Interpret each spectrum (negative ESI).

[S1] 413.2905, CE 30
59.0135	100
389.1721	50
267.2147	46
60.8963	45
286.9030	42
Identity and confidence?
Best ion formula, uncertain: C23H41O6-. Some main peaks are unassigned, so the spectrum may be mixed. The spectrum may be mixed. Elutes at 682 s.

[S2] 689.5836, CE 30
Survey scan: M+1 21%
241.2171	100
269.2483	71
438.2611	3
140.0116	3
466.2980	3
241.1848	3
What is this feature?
Best ion formula, uncertain: C40H79O8-. The selected precursor is its M+2 isotope peak. Elutes at 771 s.

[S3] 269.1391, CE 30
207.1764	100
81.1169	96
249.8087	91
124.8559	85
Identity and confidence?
Best ion formula, uncertain: C14H21O5-. A better scan would help confirm this. The spectrum may be mixed. Elutes at 762 s.

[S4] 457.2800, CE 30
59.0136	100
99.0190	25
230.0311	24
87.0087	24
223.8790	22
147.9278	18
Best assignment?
Formula: undetermined. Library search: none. The spectrum may be mixed. Elutes at 668 s.

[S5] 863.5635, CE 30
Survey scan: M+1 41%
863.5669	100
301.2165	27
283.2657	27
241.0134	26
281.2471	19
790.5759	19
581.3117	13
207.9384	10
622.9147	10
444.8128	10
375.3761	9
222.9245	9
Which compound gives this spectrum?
Best ion formula, uncertain: C45H84O13P-. Elutes at 759 s.

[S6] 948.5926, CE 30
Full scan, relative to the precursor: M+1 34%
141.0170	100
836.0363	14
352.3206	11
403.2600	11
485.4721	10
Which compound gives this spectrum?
Best ion formula, uncertain: C50H88NNaO12P-. This ion alone may not settle the call. Elutes at 713 s.
Annotated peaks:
m/z 141.0170 C4H6NaO4-
m/z 403.2600 C19H41NaO5P-
m/z 485.4721 C34H61O-

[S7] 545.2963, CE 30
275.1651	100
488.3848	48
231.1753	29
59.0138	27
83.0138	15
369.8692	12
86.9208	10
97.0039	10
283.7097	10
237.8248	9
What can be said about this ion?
Formula: undetermined. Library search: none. The spectrum may be mixed. Elutes at 836 s.

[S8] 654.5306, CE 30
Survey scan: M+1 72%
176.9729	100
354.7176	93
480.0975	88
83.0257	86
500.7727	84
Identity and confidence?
Likely inorganic or metal-containing ion. Elutes at 712 s.

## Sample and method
Organism: Caenorhabditis elegans
MS platform: Thermo Orbitrap ID-X Tribrid
Preparation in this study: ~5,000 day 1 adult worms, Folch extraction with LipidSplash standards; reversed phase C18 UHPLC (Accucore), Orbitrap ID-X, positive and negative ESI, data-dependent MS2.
Time: day 1 adult
Genotype: wild type
Medium: NGM plates with OP50, 51 mM NaCl
Material: whole worms (day 1 adults)
Method: negative mode lipidomics, C18
Data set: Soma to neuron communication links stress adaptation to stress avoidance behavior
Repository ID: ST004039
